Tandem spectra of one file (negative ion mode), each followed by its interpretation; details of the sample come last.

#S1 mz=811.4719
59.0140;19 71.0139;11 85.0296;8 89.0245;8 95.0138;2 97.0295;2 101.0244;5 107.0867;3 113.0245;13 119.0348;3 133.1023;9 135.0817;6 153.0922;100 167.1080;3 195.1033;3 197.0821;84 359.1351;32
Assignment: Low-mass fragments fit 153.0922 C9H13O2-, 133.1023 C10H13-, 113.0245 C5H5O3-, 71.0139 C3H3O2-, 59.0140 C2H3O2-. Collision energy 27.5.

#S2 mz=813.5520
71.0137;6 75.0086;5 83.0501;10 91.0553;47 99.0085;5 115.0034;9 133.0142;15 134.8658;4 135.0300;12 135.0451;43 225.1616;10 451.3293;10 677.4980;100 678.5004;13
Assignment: Low-mass fragments fit 115.0034 C4H3O4-, 91.0553 C7H7-, 83.0501 C5H7O-, 71.0137 C3H3O2-. Collision energy 27.5.

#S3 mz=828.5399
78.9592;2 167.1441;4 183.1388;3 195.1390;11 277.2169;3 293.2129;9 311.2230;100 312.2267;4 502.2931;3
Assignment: Tentatively the lipid PS O-36:4 (C42H76NO9P, [M+CH3COO]-). Confidence 0.57. Collision energy 27.5.

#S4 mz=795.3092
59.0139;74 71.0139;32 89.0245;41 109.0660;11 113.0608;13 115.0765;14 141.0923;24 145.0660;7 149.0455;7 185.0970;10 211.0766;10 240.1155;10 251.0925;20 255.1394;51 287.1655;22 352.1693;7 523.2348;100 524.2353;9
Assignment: Low-mass fragments fit 141.0923 C8H13O2-, 115.0765 C6H11O2-, 89.0245 C3H5O3-, 71.0139 C3H3O2-, 59.0139 C2H3O2-. Often a marker: 89.0245 (lactate); isomers are possible. Collision energy 27.5.

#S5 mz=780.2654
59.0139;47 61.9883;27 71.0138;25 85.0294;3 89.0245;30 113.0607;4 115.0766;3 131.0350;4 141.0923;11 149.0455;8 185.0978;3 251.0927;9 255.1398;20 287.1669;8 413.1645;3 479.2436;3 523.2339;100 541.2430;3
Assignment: Low-mass fragments fit 149.0455 C5H9O5-, 141.0923 C8H13O2-, 89.0245 C3H5O3-, 71.0138 C3H3O2-, 59.0139 C2H3O2-. Often a marker: 89.0245 (lactate); isomers are possible. Collision energy 27.5.

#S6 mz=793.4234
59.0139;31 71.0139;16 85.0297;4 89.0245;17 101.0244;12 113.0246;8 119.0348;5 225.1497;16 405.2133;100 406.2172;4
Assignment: Low-mass fragments fit 113.0246 C5H5O3-, 101.0244 C4H5O3-, 89.0245 C3H5O3-, 71.0139 C3H3O2-, 59.0139 C2H3O2-. Often a marker: 89.0245 (lactate); isomers are possible. Collision energy 27.5.

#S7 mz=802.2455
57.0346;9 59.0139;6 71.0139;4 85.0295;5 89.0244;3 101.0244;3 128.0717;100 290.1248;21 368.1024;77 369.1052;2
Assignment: Low-mass fragments fit 128.0717 C6H10NO2-, 85.0295 C4H5O2-, 59.0139 C2H3O2-, 57.0346 C3H5O-. Collision energy 27.5.

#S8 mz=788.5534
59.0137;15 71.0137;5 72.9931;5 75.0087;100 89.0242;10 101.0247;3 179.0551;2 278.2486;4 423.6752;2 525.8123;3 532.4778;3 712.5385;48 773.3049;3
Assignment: Main product ions: 712.5385 C40H74NO9-, 75.0087 C2H3O3-. Ion formula probably C42H78NO12-. Confidence 0.51. Collision energy 27.5.

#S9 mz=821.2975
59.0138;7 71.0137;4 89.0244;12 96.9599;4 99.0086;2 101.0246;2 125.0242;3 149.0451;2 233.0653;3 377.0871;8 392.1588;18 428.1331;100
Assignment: Low-mass fragments fit 89.0244 C3H5O3-, 59.0138 C2H3O2-. Collision energy 27.5.

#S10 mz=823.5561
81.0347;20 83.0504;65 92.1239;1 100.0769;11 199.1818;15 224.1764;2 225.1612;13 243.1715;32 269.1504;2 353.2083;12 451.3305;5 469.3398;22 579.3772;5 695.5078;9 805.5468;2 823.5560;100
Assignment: Low-mass fragments fit 100.0769 C5H10NO-, 83.0504 C5H7O-, 81.0347 C5H5O-. Collision energy 27.5.

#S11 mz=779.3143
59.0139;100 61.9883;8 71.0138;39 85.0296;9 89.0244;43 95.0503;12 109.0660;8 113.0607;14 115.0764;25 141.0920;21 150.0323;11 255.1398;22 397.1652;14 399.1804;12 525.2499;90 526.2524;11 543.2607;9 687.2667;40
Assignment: Low-mass fragments fit 141.0920 C8H13O2-, 115.0764 C6H11O2-, 89.0244 C3H5O3-, 71.0138 C3H3O2-, 59.0139 C2H3O2-. Often a marker: 89.0244 (lactate); isomers are possible. Collision energy 27.5.

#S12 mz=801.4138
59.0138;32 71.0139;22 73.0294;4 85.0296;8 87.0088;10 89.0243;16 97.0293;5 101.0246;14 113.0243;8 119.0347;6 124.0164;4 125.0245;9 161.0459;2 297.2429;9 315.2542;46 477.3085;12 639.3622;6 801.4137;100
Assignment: Losses from the precursor: C6H10O5 to 639.3622, C12H20O10 to 477.3085. Low-mass fragments fit 101.0246 C4H5O3-, 89.0243 C3H5O3-, 87.0088 C3H3O3-, 71.0139 C3H3O2-, 59.0138 C2H3O2-. Often a marker: 89.0243 (lactate); isomers are possible. Collision energy 27.5.

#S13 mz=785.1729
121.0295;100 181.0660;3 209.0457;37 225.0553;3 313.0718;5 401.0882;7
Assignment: Assigned ions: 401.0882 C20H17O9-, 209.0457 C10H9O5-, 121.0295 C7H5O2-. [M-H]- of C40H34O17; best candidate, uncertain: O=C(O)c1ccc(C(=O)OCCOC(=O)c2ccc(C(=O)OCCOC(=O)c3ccc(C(=O)OCCOC(=O)c4ccc(C(=O)OCCO)cc4)cc3)cc2)cc1. Confidence 0.67. Collision energy 27.5.
Chance of each structure for C40H34O17 [M-H]-: O=C(O)c1ccc(C(=O)OCCOC(=O)c2ccc(C(=O)OCCOC(=O)c3ccc(C(=O)OCCOC(=O)c4ccc(C(=O)OCCO)cc4)cc3)cc2)cc1: 0.67; something else: 0.33

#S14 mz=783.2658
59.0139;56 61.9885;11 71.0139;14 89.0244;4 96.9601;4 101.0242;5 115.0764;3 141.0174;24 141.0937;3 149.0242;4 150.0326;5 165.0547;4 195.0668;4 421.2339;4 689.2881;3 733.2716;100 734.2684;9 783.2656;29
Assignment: Low-mass fragments fit 71.0139 C3H3O2-, 59.0139 C2H3O2-. Collision energy 27.5.

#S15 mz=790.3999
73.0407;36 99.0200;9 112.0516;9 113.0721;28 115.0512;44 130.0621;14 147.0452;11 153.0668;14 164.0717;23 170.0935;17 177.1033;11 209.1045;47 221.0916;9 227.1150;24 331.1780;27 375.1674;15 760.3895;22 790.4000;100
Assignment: Losses from the precursor: CH2O to 760.3895. Low-mass fragments fit 170.0935 C7H12N3O2-, 153.0668 C7H9N2O2-, 115.0512 C4H7N2O2-, 113.0721 C5H9N2O-, 73.0407 C2H5N2O-. Collision energy 27.5.

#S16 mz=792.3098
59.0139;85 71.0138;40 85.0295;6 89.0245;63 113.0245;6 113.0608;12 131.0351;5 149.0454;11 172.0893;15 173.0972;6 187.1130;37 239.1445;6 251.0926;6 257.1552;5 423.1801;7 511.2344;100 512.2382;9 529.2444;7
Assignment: Low-mass fragments fit 149.0454 C5H9O5-, 113.0608 C6H9O2-, 89.0245 C3H5O3-, 71.0138 C3H3O2-, 59.0139 C2H3O2-. Often a marker: 89.0245 (lactate); isomers are possible. Collision energy 27.5.

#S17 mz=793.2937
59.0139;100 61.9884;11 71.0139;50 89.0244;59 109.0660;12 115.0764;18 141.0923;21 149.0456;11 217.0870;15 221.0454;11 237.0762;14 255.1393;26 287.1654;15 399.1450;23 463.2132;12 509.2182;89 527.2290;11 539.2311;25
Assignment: Low-mass fragments fit 141.0923 C8H13O2-, 115.0764 C6H11O2-, 89.0244 C3H5O3-, 71.0139 C3H3O2-, 59.0139 C2H3O2-. Often a marker: 89.0244 (lactate); isomers are possible. Collision energy 27.5.

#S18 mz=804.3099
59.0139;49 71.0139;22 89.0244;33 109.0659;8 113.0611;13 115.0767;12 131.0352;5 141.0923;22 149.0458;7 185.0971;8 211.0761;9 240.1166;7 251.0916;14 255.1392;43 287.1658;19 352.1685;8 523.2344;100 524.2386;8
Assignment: Low-mass fragments fit 141.0923 C8H13O2-, 113.0611 C6H9O2-, 89.0244 C3H5O3-, 71.0139 C3H3O2-, 59.0139 C2H3O2-. Often a marker: 89.0244 (lactate); isomers are possible. Collision energy 27.5.

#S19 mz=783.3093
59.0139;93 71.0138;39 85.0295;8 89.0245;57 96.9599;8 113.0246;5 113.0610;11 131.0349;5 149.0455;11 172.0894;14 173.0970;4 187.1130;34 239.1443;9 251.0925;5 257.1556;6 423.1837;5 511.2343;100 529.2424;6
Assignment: Low-mass fragments fit 149.0455 C5H9O5-, 113.0610 C6H9O2-, 89.0245 C3H5O3-, 71.0138 C3H3O2-, 59.0139 C2H3O2-. Often a marker: 89.0245 (lactate); isomers are possible. Collision energy 27.5.

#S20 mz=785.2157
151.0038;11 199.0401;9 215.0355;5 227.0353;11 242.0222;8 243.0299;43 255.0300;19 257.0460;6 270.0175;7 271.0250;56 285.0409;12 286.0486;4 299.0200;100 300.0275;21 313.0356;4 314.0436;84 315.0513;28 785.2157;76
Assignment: [M-H]- of C34H42O21; a weak lead is COc1cc(-c2oc3cc(O)cc(O)c3c(=O)c2OC2OC(COC3OC(CO)C(O)C(O)C3O)C(O)C(O)C2OC2OC(C)C(O)C(O)C2O)ccc1O or something close to it. Class: Flavonoids. Confidence 0.52. Collision energy 27.5.
Chance of each structure for C34H42O21 [M-H]-: COc1cc(-c2oc3cc(O)cc(O)c3c(=O)c2OC2OC(COC3OC(C)C(O)C(O)C3O)C(O)C(O)C2OC2OC(CO)C(O)C(O)C2O)ccc1O: 0.09; COc1cc(-c2oc3cc(O)cc(O)c3c(=O)c2OC2OC(CO)C(O)C(O)C2OC2OC(C)C(O)C(O)C2OC2OC(CO)C(O)C(O)C2O)ccc1O: 0.05; COc1cc(-c2oc3cc(O)cc(O)c3c(=O)c2OC2OC(COC3OC(CO)C(O)C(O)C3O)C(O)C(O)C2OC2OC(C)C(O)C(O)C2O)ccc1O: 0.05; something else: 0.81

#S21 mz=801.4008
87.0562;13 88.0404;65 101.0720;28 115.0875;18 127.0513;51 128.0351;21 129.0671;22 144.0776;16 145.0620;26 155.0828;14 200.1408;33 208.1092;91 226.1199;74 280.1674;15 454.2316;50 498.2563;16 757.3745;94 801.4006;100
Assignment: Low-mass fragments fit 145.0620 C5H9N2O3-, 129.0671 C5H9N2O2-, 127.0513 C5H7N2O2-, 101.0720 C4H9N2O-, 88.0404 C3H6NO2-. Collision energy 27.5.

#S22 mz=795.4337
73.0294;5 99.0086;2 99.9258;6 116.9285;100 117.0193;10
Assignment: Low-mass fragments fit 117.0193 C4H5O4-, 73.0294 C3H5O2-. Collision energy 27.5.

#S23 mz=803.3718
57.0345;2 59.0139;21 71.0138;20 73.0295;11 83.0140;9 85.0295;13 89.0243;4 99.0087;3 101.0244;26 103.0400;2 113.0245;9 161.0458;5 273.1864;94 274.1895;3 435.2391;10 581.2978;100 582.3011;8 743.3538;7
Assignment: Low-mass fragments fit 101.0244 C4H5O3-, 85.0295 C4H5O2-, 73.0295 C3H5O2-, 71.0138 C3H3O2-, 59.0139 C2H3O2-. Collision energy 27.5.

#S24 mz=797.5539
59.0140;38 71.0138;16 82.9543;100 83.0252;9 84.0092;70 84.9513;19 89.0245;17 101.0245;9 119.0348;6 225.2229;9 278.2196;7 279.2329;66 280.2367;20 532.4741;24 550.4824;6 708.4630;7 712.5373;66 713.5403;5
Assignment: Low-mass fragments fit 101.0245 C4H5O3-, 89.0245 C3H5O3-, 84.0092 C3H2NO2-, 71.0138 C3H3O2-, 59.0140 C2H3O2-. Often a marker: 89.0245 (lactate); isomers are possible. Collision energy 27.5.

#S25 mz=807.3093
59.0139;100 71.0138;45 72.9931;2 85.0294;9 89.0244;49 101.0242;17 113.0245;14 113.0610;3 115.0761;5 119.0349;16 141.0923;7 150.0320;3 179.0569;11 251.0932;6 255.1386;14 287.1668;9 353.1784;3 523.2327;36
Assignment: Ion formula probably C39H51O18-. The call may need more than this one scan. Confidence 0.51. Collision energy 27.5.

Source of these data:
Species named by the depositors: Manihot esculenta
MS platform: Q Exactive
Title: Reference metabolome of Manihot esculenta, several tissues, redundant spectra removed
